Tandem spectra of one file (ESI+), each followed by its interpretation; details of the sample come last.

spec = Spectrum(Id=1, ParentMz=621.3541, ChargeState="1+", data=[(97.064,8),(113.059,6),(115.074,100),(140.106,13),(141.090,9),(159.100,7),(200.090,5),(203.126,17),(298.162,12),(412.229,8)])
Small ions: 159.100 C8H15O3+, 141.090 C8H13O2+, 140.106 C8H14NO+, 115.074 C6H11O2+, 113.059 C6H9O2+, 97.064 C6H9O+. Tentative formulas, best first: C29H53N2O12+ (100% of fragment height). Eluted at 270 s.

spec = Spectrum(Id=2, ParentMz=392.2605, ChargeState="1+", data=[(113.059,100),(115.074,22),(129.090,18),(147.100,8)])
Composition C19H38NO7+; not identified further. A better scan would help confirm this. (p = 0.96). Eluted at 253 s.

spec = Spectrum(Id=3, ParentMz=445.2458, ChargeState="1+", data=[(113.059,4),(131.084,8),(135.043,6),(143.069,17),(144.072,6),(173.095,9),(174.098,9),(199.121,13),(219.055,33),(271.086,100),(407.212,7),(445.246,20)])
Small ions: 143.069 C7H11O3+, 131.084 C10H11+. Eluted at 279 s.

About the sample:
Sample origin: Homo sapiens
Acquired on: Q Exactive
Study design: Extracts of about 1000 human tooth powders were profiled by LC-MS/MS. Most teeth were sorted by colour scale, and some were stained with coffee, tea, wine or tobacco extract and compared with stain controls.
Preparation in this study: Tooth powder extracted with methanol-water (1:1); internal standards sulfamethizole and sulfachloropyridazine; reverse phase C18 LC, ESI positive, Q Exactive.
Sample: extract: methanol-water (1:1); clinical group: no disease reported; material: tooth powder; method: C18 reverse phase, ESI positive, Q Exactive
Dataset: phase2 1000 teeth
Keywords: Teeth, Stains
Repository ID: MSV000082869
